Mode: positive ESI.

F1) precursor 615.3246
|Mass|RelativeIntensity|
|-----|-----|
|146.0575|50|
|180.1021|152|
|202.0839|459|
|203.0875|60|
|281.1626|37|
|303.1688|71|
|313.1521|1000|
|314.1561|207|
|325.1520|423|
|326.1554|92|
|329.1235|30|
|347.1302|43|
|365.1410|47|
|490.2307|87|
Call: [M+Na]+ of C33H44N4O6; best candidate, uncertain: Urobilinogen, CCC1=C(C)C(Cc2[nH]c(Cc3[nH]c(CC4NC(=O)C(C)=C4CC)c(C)c3CCC(=O)O)c(CCC(=O)O)c2C)NC1=O. Class: Tetrapyrroles and derivatives. A better scan would help confirm this. RT 5.7 min.
Fragment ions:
180.1021: C10H14NO2+
Ranked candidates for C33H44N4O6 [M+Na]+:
Urobilinogen, CCC1=C(C)C(Cc2[nH]c(Cc3[nH]c(CC4NC(=O)C(C)=C4CC)c(C)c3CCC(=O)O)c(CCC(=O)O)c2C)NC1=O 0.68
CCC1=C(C)C(Cc2[nH]c(Cc3[nH]c(CC4NC(=O)C(CC)=C4C)c(C)c3CCC(=O)O)c(CCC(=O)O)c2C)NC1=O 0.07
other 0.25

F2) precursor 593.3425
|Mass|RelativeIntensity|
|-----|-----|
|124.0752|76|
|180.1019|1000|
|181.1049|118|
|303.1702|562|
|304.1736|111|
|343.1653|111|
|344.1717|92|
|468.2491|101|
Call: Best ion formula, uncertain: C33H45N4O6+. A better scan would help confirm this. RT 5.7 min.
Fragment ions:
344.1717: C22H22N3O+
180.1019: C10H14NO2+
124.0752: C7H10NO+
Ranked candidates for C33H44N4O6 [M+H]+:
Urobilinogen, CCC1=C(C)C(Cc2[nH]c(Cc3[nH]c(CC4NC(=O)C(C)=C4CC)c(C)c3CCC(=O)O)c(CCC(=O)O)c2C)NC1=O 0.25
CCC1=C(C)C(Cc2[nH]c(Cc3[nH]c(CC4NC(=O)C(CC)=C4C)c(C)c3CCC(=O)O)c(CCC(=O)O)c2C)NC1=O 0.08
other 0.67

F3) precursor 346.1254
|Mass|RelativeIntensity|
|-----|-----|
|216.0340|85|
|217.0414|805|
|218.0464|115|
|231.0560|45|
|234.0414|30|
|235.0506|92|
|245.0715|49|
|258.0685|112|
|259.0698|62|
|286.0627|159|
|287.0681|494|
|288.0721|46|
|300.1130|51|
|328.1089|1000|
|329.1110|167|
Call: [M+H]+ of C17H16FN3O4, probably 3-oxociprofloxacin, O=C1CN(c2cc3c(cc2F)c(=O)c(C(=O)O)cn3C2CC2)CCN1. Class: Quinolines and derivatives. RT 4.1 min.
Fragment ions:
328.1089: C17H15FN3O3+ (H2O lost)
300.1130: C16H15FN3O2+ (CH2O2 lost)
287.0681: C16H12FO4+ (CH5N3 lost)
286.0627: C14H9FN3O3+ (C3H8O lost)
259.0698: C13H11N2O4+ (C4H6FN lost)
258.0685: C13H9FN3O2+ (C4H8O2 lost)
Ranked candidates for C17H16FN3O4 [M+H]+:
3-oxociprofloxacin, O=C1CN(c2cc3c(cc2F)c(=O)c(C(=O)O)cn3C2CC2)CCN1 0.71
other 0.29

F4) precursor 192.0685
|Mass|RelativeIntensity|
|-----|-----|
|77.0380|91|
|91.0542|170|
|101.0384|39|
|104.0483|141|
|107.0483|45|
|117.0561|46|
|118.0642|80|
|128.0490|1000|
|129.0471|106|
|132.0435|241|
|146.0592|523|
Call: Likely calcium adduct ion: CaC7H12N4+. RT 3.3 min.

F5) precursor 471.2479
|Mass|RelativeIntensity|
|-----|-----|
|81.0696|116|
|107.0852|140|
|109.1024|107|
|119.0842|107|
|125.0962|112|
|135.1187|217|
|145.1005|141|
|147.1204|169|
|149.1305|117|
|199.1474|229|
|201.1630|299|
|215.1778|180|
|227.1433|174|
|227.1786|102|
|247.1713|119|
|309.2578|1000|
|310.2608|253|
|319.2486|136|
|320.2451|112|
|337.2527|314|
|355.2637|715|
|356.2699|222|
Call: Likely formula C24H38O7S ([M+H]+, ion C24H39O7S+). Class: Steroids and steroid derivatives. A better scan would help confirm this. RT 5.2 min.
Fragment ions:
355.2637: C21H39O2S+
319.2486: C17H35O5+
247.1713: C13H27O2S+
227.1786: C17H23+
215.1778: C16H23+
201.1630: C15H21+
199.1474: C15H19+
149.1305: C11H17+
147.1204: C8H19S+
145.1005: C11H13+
125.0962: C8H13O+
119.0842: C9H11+
109.1024: C8H13+
107.0852: C8H11+
81.0696: C6H9+

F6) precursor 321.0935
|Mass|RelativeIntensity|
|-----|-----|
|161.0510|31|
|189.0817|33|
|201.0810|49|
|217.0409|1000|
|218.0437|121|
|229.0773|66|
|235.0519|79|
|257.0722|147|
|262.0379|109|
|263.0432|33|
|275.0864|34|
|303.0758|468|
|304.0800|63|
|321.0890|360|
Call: [M+H]+ of C15H13FN2O5; best candidate, uncertain: O=C(O)CNc1cc2c(cc1F)c(=O)c(C(=O)O)cn2C1CC1. RT 4.0 min.
Fragment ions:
321.0890: C15H14FN2O5+ precursor
303.0758: C15H12FN2O4+ (H2O lost)
257.0722: C14H10FN2O2+ (CH2O2 + H2O lost)
235.0519: C11H8FN2O3+ (C4H6O2 lost)
229.0773: C13H10FN2O+ (C2H4O4 lost)
201.0810: C12H10FN2+
Ranked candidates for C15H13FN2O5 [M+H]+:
O=C(O)CNc1cc2c(cc1F)c(=O)c(C(=O)O)cn2C1CC1 0.61
other 0.39

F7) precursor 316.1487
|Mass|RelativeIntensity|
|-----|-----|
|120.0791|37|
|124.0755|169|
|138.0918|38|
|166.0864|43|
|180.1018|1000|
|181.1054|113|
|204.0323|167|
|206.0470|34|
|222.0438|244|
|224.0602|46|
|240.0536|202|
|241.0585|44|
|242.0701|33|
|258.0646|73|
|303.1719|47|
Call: Likely calcium adduct ion: CaC13H26NO5+. RT 5.7 min.

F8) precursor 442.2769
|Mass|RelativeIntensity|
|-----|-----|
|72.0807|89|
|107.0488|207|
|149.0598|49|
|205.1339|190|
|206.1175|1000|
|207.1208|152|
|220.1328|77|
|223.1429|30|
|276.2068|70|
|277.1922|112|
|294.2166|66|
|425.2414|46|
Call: Likely formula C25H35N3O4 ([M+H]+, ion C25H36N3O4+). Class: Phenols. RT 3.5 min.
Fragment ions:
425.2414: C25H33N2O4+ (NH3 lost)
276.2068: C16H26N3O+
220.1328: C13H18NO2+
206.1175: C12H16NO2+
205.1339: C12H17N2O+
149.0598: C9H9O2+
107.0488: C7H7O+
72.0807: C4H10N+
Ranked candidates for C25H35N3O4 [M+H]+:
NCCCCN(CCCNC(=O)CCc1ccc(O)cc1)C(=O)CCc1ccc(O)cc1 (in silico) 0.11
O=C(CCc1ccc(O)cc1)NCCCCNCCCNC(=O)CCc1ccc(O)cc1 (in silico) 0.05
other 0.84

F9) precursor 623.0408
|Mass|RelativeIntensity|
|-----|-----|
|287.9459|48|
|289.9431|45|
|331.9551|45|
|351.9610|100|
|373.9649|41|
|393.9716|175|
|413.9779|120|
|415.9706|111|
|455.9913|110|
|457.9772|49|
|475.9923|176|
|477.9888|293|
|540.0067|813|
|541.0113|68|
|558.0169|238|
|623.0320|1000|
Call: Likely inorganic or metal-containing ion. A better scan would help confirm this. RT 5.3 min.

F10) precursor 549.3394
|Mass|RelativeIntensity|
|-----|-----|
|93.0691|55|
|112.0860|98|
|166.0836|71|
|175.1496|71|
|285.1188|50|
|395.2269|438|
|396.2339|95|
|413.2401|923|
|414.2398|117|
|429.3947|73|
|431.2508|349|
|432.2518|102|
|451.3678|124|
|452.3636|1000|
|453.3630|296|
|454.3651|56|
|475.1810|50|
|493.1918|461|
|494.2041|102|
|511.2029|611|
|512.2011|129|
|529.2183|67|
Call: Likely formula C28H50N2O5S ([M+Na]+, ion C28H50N2NaO5S+). Another ion of the same compound would help confirm this. RT 5.1 min.
Fragment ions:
451.3678: C28H48N2NaO+ (H2O4S lost)
396.2339: C25H34NOS+
175.1496: C10H23S+
93.0691: C7H9+

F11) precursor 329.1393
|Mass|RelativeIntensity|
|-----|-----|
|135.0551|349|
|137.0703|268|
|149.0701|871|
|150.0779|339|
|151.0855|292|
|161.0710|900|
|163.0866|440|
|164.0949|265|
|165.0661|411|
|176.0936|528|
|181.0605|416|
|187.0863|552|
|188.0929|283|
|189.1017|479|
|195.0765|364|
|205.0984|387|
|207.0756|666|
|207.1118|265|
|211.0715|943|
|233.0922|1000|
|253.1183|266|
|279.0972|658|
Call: Likely formula C14H20N2O7 ([M+H]+, ion C14H21N2O7+). RT 3.1 min.
Fragment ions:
279.0972: C13H15N2O5+ (CH6O2 lost)
253.1183: C12H17N2O4+ (C2H4O3 lost)
233.0922: C12H13N2O3+ (C2H8O4 lost)
211.0715: C9H11N2O4+
207.1118: C11H15N2O2+
207.0756: C10H11N2O3+
205.0984: C11H13N2O2+
195.0765: C9H11N2O3+
189.1017: C11H13N2O+
187.0863: C11H11N2O+
181.0605: C8H9N2O3+
165.0661: C8H9N2O2+
163.0866: C9H11N2O+
161.0710: C9H9N2O+
151.0855: C8H11N2O+
149.0701: C8H9N2O+
137.0703: C7H9N2O+
135.0551: C7H7N2O+
Ranked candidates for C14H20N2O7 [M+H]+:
COC1=C(NC(C(=O)O)C(C)O)CC(CO)=CC1=NCC(=O)O 0.39
other 0.61

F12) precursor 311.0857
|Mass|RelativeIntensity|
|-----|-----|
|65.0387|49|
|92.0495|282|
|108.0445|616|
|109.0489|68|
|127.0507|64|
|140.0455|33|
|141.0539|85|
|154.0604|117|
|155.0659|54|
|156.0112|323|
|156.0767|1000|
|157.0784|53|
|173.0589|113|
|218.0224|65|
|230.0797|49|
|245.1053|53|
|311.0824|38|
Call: [M+H]+ of C12H14N4O4S; best candidate, uncertain: Sulfadimethoxine, COc1cc(NS(=O)(=O)c2ccc(N)cc2)nc(OC)n1. A better scan would help confirm this. RT 4.4 min.
Fragment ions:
311.0824: C12H15N4O4S+ precursor
218.0224: C6H8N3O4S+ (C6H7N lost)
156.0767: C6H10N3O2+
156.0112: C6H6NO2S+
154.0604: C6H8N3O2+
141.0539: C7H9O3+
127.0507: C5H7N2O2+
108.0445: C6H6NO+
92.0495: C6H6N+
65.0387: C5H5+
Ranked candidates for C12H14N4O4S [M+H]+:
Sulfadimethoxine, COc1cc(NS(=O)(=O)c2ccc(N)cc2)nc(OC)n1 0.63
sulphamoprine, COc1cc(OC)nc(NS(=O)(=O)c2ccc(N)cc2)n1 0.07
Sulfadoxine, COc1ncnc(NS(=O)(=O)c2ccc(N)cc2)c1OC 0.04
other 0.26

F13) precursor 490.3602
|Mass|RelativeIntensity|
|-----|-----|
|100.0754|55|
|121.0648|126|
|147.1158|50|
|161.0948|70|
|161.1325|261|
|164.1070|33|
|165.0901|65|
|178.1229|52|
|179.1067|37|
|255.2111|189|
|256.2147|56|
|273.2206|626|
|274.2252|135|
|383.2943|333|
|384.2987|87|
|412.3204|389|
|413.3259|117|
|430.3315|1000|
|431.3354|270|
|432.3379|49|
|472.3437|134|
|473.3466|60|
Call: Best ion formula, uncertain: C29H48NO5+. A better scan would help confirm this. RT 4.9 min.
Fragment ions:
472.3437: C29H46NO4+ (H2O lost)
430.3315: C27H44NO3+ (C2H4O2 lost)
412.3204: C27H42NO2+ (C2H6O3 lost)
383.2943: C26H39O2+
273.2206: C19H29O+
255.2111: C19H27+
178.1229: C11H16NO+
165.0901: C10H13O2+
161.1325: C12H17+
161.0948: C11H13O+
147.1158: C11H15+
121.0648: C8H9O+
100.0754: C5H10NO+

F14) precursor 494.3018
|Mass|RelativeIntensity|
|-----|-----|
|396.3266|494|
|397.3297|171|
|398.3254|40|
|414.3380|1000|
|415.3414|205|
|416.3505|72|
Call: Likely formula C27H43NO5S ([M+H]+, ion C27H44NO5S+). RT 4.6 min.
Fragment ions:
414.3380: C27H44NO2+ (SO3 lost)
396.3266: C27H42NO+ (H2O4S lost)

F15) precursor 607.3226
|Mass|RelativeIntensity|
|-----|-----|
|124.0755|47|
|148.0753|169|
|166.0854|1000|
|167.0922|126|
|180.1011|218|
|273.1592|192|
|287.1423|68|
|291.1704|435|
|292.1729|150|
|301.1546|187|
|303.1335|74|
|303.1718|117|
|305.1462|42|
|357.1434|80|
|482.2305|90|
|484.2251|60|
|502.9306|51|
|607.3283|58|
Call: Likely formula C33H42N4O7 ([M+H]+, ion C33H43N4O7+). Class: Tetrapyrroles and derivatives. RT 5.0 min.
Fragment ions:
484.2251: C27H34NO7+
287.1423: C21H19O+
180.1011: C10H14NO2+
166.0854: C9H12NO2+
148.0753: C9H10NO+
124.0755: C7H10NO+

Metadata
Species: Homo sapiens
MS platform: maXis
Preparation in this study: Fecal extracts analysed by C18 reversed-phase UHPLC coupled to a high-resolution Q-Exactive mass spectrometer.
Material: feces
Clinical group: Crohn's disease
Project: IBD Severity Part 2 Human Samples
